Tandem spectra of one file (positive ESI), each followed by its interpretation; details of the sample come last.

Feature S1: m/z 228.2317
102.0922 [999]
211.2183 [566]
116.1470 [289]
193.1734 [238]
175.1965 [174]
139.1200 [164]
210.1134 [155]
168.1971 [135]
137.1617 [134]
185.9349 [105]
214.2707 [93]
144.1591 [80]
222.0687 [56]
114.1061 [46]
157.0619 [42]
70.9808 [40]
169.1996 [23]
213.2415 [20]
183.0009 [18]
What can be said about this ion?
Tentative composition C14H30NO+. This scan alone may not settle the call. RT 494 s.

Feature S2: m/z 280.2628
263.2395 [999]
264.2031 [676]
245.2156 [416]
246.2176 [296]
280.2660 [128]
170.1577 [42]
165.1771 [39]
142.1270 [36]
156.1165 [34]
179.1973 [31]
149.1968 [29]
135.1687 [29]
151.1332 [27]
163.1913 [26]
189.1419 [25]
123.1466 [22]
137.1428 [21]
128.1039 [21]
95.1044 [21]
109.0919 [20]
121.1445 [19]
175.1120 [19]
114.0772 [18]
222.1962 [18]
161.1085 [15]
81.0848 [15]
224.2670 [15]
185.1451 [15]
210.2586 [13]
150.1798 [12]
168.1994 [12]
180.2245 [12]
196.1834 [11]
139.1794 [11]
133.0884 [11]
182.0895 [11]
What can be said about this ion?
The ion is C18H34NO+. This scan alone may not settle the call. RT 494 s.

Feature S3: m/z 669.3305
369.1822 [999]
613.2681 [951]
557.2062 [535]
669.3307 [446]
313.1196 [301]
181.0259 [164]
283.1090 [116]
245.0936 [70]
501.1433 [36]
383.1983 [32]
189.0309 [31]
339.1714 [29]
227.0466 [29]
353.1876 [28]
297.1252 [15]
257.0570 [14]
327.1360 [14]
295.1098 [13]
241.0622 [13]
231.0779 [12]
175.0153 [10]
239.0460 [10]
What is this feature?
Precursor loses C4H8 to 613.2681. Tentative formulas, best first: C34H55O9P2+ (100% of fragment height). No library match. RT 496 s.

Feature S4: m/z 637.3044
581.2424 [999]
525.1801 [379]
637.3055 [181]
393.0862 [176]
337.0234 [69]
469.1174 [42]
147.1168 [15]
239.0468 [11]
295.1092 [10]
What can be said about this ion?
Precursor loses C4H8 to 581.2424. Tentative formulas, best first: C28H46N4NaO11+ (100% of fragment height). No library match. RT 496 s.

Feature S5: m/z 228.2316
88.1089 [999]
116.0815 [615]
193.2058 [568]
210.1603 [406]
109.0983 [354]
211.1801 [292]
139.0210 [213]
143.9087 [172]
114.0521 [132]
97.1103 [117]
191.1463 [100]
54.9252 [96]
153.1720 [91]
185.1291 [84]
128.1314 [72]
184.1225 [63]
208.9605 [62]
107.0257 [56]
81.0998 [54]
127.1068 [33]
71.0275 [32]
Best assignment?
Tentative composition C14H30NO+. This scan alone may not settle the call. RT 503 s.

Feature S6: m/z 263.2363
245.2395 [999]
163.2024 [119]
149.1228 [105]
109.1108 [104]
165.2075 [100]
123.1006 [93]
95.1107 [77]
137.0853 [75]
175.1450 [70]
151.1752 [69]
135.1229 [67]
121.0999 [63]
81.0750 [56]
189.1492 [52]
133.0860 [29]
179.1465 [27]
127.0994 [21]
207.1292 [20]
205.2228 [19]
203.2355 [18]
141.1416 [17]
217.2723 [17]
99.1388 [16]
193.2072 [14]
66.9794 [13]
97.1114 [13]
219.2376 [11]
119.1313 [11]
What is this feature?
The ion is C18H31O+. This scan alone may not settle the call. Some main peaks are unassigned, so the spectrum may be mixed. RT 503 s.

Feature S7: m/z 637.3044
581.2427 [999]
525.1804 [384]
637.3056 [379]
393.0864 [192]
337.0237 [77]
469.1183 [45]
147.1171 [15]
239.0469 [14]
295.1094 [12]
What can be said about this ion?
Precursor loses C4H8 to 581.2427. Tentative formulas, best first: C29H49O15+ (92% of fragment height). Top candidate: [M+H]+ of C29H48O15. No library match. RT 506 s.

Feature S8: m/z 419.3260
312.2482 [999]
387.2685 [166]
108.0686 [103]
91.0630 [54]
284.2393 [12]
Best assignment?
The ion is C25H43N2O3+. This scan alone may not settle the call. Some main peaks are unassigned, so the spectrum may be mixed. RT 514 s.

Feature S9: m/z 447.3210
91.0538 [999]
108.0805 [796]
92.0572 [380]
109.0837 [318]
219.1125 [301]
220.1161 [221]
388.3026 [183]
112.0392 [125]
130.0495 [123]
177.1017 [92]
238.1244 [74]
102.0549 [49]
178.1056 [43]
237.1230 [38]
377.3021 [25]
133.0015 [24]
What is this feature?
Small ions: 112.0392 C5H6NO2+, 108.0805 C7H10N+, 91.0538 C7H7+. Commonly read as 91.0538 (benzyl or tropylium), though other structures fit. Formula: undetermined. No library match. RT 520 s.

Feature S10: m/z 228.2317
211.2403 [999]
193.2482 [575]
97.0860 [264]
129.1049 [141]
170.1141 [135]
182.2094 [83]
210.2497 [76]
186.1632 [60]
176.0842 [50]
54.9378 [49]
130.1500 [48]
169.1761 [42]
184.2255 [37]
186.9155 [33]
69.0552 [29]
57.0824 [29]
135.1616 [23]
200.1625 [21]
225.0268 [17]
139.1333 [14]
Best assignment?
Tentative composition C14H30NO+. This scan alone may not settle the call. Some main peaks are unassigned, so the spectrum may be mixed. RT 521 s.

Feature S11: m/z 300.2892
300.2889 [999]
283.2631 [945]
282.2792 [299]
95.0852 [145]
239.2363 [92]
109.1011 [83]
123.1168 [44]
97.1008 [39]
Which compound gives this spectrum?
Precursor loses NH3 to 283.2631, H2O to 282.2792. [M+H]+ of C18H37NO2; probably Palmitoylethanolamide, CCCCCCCCCCCCCCCC(=O)NCCO or a near isomer. Class: Organonitrogen compounds. RT 541 s.
Ranked candidates for C18H37NO2 [M+H]+: Palmitoylethanolamide, CCCCCCCCCCCCCCCC(=O)NCCO (0.75); 2-aminoethyl hexadecanoate, CCCCCCCCCCCCCCCC(=O)OCCN (0.04); something else (0.21)

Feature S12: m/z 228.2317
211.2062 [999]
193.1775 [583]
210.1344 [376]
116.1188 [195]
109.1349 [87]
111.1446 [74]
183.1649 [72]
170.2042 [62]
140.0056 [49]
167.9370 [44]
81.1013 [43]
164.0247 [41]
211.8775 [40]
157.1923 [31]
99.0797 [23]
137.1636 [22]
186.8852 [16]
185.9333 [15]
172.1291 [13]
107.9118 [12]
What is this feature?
Precursor loses NH3 to 211.2062. Tentative composition C14H30NO+. RT 544 s.

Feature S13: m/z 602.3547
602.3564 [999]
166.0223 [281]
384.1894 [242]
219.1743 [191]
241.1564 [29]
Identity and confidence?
[M+Na]+ of C34H49N3O5, probably Cn1c(=O)n(Cc2cc(C(C)(C)C)c(O)c(C(C)(C)C)c2)c(=O)n(Cc2cc(C(C)(C)C)c(O)c(C(C)(C)C)c2)c1=O. Class: Benzene and substituted derivatives. RT 556 s.
Ranked candidates for C34H49N3O5 [M+Na]+: Cn1c(=O)n(Cc2cc(C(C)(C)C)c(O)c(C(C)(C)C)c2)c(=O)n(Cc2cc(C(C)(C)C)c(O)c(C(C)(C)C)c2)c1=O (0.77); something else (0.23)

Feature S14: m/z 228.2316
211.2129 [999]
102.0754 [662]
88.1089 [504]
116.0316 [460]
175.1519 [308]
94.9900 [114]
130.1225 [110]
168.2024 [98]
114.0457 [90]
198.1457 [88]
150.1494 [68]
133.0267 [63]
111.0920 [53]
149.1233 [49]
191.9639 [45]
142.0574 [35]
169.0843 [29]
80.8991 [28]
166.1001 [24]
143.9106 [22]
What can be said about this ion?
Tentative composition C14H30NO+. This scan alone may not settle the call. Some main peaks are unassigned, so the spectrum may be mixed. RT 557 s.

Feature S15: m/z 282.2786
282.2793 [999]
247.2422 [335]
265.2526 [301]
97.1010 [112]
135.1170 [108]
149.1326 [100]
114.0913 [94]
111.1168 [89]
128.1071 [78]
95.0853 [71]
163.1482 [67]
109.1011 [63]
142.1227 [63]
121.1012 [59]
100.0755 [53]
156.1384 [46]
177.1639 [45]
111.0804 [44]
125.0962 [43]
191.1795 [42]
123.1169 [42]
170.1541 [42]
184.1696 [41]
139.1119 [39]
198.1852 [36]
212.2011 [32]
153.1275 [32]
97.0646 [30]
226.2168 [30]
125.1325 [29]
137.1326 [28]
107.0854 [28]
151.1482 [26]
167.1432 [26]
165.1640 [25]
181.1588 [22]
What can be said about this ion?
Precursor loses NH3 to 265.2526, H2O + NH3 to 247.2422. Tentatively the lipid FA 18:1 amide (C18H35NO, [M+H]+). RT 565 s.

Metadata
MS platform: LTQ Velos ETD
Method: lipidomics LC-MS/MS positive mode
Run type: pooled QC
Dataset: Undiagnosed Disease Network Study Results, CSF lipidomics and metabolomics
